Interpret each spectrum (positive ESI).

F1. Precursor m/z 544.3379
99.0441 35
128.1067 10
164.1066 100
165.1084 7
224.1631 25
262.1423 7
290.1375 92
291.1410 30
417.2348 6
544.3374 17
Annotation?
Small ions: 164.1066 C10H14NO+, 128.1067 C7H14NO+, 99.0441 C5H7O2+. Candidate ion formulas, none certain: C30H46N3O6+ 0.20; C26H52NNaO7P+ 0.19. RT 5.5 min.

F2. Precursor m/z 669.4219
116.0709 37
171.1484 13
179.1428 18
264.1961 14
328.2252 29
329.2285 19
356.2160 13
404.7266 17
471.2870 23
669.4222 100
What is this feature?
Small ions: 116.0709 C5H10NO2+. RT 5.7 min.

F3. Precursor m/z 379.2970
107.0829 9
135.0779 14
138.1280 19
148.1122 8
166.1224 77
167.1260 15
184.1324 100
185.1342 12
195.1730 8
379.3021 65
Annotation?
Small ions: 166.1224 C10H16NO+, 148.1122 C10H14N+, 138.1280 C9H16N+. RT 7.1 min.

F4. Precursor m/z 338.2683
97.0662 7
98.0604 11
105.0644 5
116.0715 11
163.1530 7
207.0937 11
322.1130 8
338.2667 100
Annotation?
The ion is C20H36NO3+. RT 6.2 min.

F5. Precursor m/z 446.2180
226.2074 7
247.1175 7
374.2626 11
410.2402 100 C21H38ClNNaO3+ loss of HCl
411.2439 14
412.2373 26
413.2475 5
430.1660 6
439.8374 7
446.2173 23 C21H39Cl2NNaO3+ (precursor)
Annotation?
[M+Na]+ of C21H39Cl2NO3; probably Columbamide C, COCC(CO)N(C)C(=O)CCC=CCCCCC(Cl)CCCCCCCl or a near isomer. Another ion of the same compound would help confirm this. Estimated probability 0.76. RT 6.1 min.

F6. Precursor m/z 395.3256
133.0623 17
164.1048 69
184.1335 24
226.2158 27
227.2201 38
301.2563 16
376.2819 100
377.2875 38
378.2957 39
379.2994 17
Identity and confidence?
Unassigned. RT 7.1 min.

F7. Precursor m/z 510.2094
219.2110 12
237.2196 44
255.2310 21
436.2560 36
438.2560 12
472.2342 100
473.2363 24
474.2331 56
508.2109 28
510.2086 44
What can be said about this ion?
Neutral losses: HCl to 474.2331. RT 7.5 min.

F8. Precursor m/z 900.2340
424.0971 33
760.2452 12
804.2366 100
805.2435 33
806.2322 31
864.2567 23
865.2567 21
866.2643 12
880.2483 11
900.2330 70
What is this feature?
Ion formula probably C38H53Cl2N3NaO12S2+. Another ion of the same compound would help confirm this. RT 5.6 min.

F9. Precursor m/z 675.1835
166.0307 25
184.0410 61
185.0477 19
195.0578 100 C9H11N2OS+
197.0515 16
198.0579 83 C9H12NO2S+
215.0858 34 C17H11+
223.0523 64
437.1322 21
675.1833 94 C29H41Cl2N4O6S2+ (precursor)
What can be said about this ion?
Ion C29H41Cl2N4O6S2+, likely [M+H]+ of C29H40Cl2N4O6S2; structure open. Estimated probability 0.75. RT 6.4 min.
Possible structures for C29H40Cl2N4O6S2 [M+H]+ (probability): 27-deoxylyngbyabellin a, CCC(C)C1NC(=O)CNC(=O)c2csc(n2)C(C(C)C)OC(=O)C(C)(C)C(CCCC(C)(Cl)Cl)OC(=O)c2csc1n2 (38%); something else (62%)

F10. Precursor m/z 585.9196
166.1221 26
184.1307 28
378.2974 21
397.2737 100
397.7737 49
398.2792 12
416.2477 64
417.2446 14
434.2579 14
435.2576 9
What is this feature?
Small ions: 166.1221 C10H16NO+. RT 7.1 min.

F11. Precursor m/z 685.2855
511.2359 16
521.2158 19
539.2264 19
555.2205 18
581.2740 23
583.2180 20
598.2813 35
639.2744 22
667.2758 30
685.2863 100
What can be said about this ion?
Neutral losses: H2O to 667.2758, C6H10O4 to 539.2264. Candidate ion formulas, none certain: C36H44F2N2O7P+ 0.49; C37H44ClF2N2O6+ 0.49. RT 7.0 min.

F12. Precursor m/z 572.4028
154.1206 6 C7H17NNaO+
346.2340 41
347.2368 15
348.2325 4
413.3149 4
441.3071 44 C25H42N2NaO3+
442.3071 11
459.3178 24
460.3232 5
572.4033 100 C31H55N3NaO5+ (precursor)
Annotation?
Ion formula probably C31H55N3NaO5+. Estimated probability 0.61. RT 6.5 min.

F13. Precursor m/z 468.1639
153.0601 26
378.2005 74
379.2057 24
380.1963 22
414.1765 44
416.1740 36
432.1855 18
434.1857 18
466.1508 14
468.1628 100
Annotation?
Neutral losses: HCl to 432.1855. RT 7.8 min.

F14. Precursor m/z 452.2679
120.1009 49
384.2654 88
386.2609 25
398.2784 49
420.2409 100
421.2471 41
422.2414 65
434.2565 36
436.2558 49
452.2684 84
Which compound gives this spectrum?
Ion C23H44Cl2NO3+, likely [M+H]+ of C23H43Cl2NO3; structure open. RT 7.8 min.

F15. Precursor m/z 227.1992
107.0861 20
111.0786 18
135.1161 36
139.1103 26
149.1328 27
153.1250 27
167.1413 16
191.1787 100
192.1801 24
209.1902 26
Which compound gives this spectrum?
Neutral losses: 2 H2O to 191.1787. Candidate ion formulas, none certain: C14H27O2+ 0.67. If C14H27O2+: peaks explained: 209.1902 C14H25O+, 191.1787 C14H23+, 149.1328 C11H17+, 139.1103 C9H15O+, 107.0861 C8H11+. RT 6.3 min.

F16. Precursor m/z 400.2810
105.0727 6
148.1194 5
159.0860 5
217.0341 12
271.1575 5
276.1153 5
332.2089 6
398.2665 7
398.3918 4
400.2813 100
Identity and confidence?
Ion formula probably C23H39NNaO3+. Another ion of the same compound would help confirm this. RT 7.0 min.

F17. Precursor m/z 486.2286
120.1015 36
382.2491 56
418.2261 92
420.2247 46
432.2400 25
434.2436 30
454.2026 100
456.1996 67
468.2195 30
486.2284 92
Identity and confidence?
[M+H]+ of C23H42Cl3NO3; probably Columbamide E, COCC(CO)N(C)C(=O)CCC=CCCCCC(Cl)CCCCCCCC(Cl)Cl or a near isomer. RT 7.5 min.

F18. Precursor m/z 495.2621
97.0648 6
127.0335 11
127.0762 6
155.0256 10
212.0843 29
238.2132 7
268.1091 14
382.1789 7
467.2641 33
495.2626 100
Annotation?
Small ions: 97.0648 C6H9O+. RT 6.1 min.

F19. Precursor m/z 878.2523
140.1060 64 C8H14NO+
158.1159 17
172.0060 49 C6H6NO3S+
196.0418 72 C9H10NO2S+
197.0470 17
214.0528 85 C9H12NO3S+
215.0560 17
349.0288 18
367.0401 30
878.2507 100 C38H54Cl2N3O12S2+ (precursor)
Which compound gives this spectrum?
Ion formula probably C38H54Cl2N3O12S2+. Estimated probability 0.75. RT 5.7 min.
Possible structures (probability): Lyngbyabellin D, CCCC(=O)NC(C(C)C)C(CC(=O)OCC(O)c1nc(C(=O)OC(CCCC(C)(Cl)Cl)C(C)C(=O)OC(c2nc(C(=O)OC)cs2)C(C)(O)CC)cs1)OC(C)=O as [M+H-H2O]+ (10%); CCCC(=O)NC(C(C)C)C(CC(=O)OCC(O)c1nc(C(=O)OC(CCCC(C)(Cl)Cl)C(C)C(=O)OC(=C(C)CC)c2nc(C(=O)OC)cs2)cs1)OC(C)=O as [M+H]+ (in silico) (3%); something else (87%)

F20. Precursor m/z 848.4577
222.1471 16
335.2309 8
412.1634 7
444.1912 7
484.1843 5
593.2748 20
594.2749 9
708.3362 15 C35H51N5NaO7S+
709.3354 10
848.4578 100 C44H67N5NaO8S+ (precursor)
Annotation?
Ion C44H67N5NaO8S+, likely [M+Na]+ of C44H67N5O8S; structure open. Class: Peptidomimetics. Another ion of the same compound would help confirm this. Estimated probability 0.80. RT 6.1 min.

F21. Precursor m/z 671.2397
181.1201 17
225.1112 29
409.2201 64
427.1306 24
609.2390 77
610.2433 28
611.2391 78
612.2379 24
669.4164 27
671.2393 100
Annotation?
No confident match or formula. RT 6.0 min.

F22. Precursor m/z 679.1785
121.1008 52 C9H13+
157.0779 31
184.0412 62
201.0681 43
357.1031 27
395.0769 19
401.0911 21
621.1375 26 C25H35Cl2N4O6S2+ loss of C3H6O
623.1351 31
679.1769 100 C28H41Cl2N4O7S2+ (precursor)
Identity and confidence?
[M+H]+ of C28H40Cl2N4O7S2, probably CC(C)C1NC(=O)CNC(=O)C2CSC(=N2)C(C(C)(C)O)OC(=O)C(C)(C)C(CCCC(C)(Cl)Cl)OC(=O)c2csc1n2. Estimated probability 0.71. RT 4.6 min.
Possible structures for C28H40Cl2N4O7S2 [M+H]+ (probability): CC(C)C1NC(=O)CNC(=O)C2CSC(=N2)C(C(C)(C)O)OC(=O)C(C)(C)C(CCCC(C)(Cl)Cl)OC(=O)c2csc1n2 (71%); something else (29%)

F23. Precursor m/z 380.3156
109.1027 8
140.1416 14
166.1210 9
168.1372 76 C10H18NO+
169.1429 13
184.1320 22 C10H18NO2+
186.1483 49 C10H20NO2+
187.1526 9
378.2995 20
380.3151 100 C23H42NO3+ (precursor)
Which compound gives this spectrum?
Ion C23H42NO3+, likely [M+H]+ of C23H41NO3; structure open. Estimated probability 0.75. RT 7.5 min.

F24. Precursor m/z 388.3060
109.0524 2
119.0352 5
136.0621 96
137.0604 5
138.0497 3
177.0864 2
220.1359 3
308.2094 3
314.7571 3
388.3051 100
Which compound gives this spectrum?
No confident match or formula. RT 5.8 min.

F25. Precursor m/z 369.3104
98.0600 20 C5H8NO+
109.1024 5
116.0709 28 C5H10NO2+
123.1161 8 C9H15+
163.1465 10
237.2199 6 C16H29O+
352.2846 100 C21H38NO3+ loss of NH3
353.2863 16
354.2885 5
364.2516 8
Best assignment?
Ion C21H41N2O3+, likely [M+H]+ of C21H40N2O3; structure open. Estimated probability 0.84. RT 6.8 min.

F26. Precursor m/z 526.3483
196.1688 21 C12H22NO+
197.1733 3
228.1576 5 C12H22NO3+
285.1800 9 C14H25N2O4+
303.1906 21 C14H27N2O5+
304.1923 5
337.2480 4 C19H33N2O3+
498.3532 19 C26H48N3O6+ loss of CO
499.3549 5
526.3473 100 C27H48N3O7+ (precursor)
Best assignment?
Ion formula probably C27H48N3O7+. Estimated probability 0.51. RT 5.7 min.

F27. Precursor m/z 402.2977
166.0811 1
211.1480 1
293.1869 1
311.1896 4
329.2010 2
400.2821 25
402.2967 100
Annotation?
Ion formula probably C23H41NNaO3+. RT 7.5 min.

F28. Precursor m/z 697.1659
195.0573 25
415.1237 24
419.1166 39
617.1971 72
618.1968 34
661.1882 72 C29H39ClN4NaO6S2+ loss of HCl
662.1904 34
663.1915 27
677.1860 23
697.1658 100 C29H40Cl2N4NaO6S2+ (precursor)
Which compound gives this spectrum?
Ion formula probably C29H40Cl2N4NaO6S2+. Another ion of the same compound would help confirm this. Estimated probability 0.74. RT 6.4 min.

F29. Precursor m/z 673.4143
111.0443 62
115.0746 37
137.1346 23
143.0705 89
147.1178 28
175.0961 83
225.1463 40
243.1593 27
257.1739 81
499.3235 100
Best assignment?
Small ions: 143.0705 C7H11O3+, 111.0443 C6H7O2+. RT 7.3 min.

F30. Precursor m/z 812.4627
116.0714 32
182.0625 20 C9H12NOS+
256.1900 28 C14H26NO3+
331.1461 52
359.1409 67
444.1932 96
445.1969 20
471.2712 19
499.2619 17 C28H39N2O4S+
812.4626 100 C43H66N5O8S+ (precursor)
Identity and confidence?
Ion formula probably C43H66N5O8S+. Class: Peptidomimetics. Estimated probability 0.60. RT 6.0 min.

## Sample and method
Organism: Alcyonacea (coral)
Acquired on: maXis 4G
Preparation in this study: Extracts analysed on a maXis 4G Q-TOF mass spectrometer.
Material: coral extract
Method: maXis 4G, LC-MS/MS
Title: SIO coral
Tags: coral
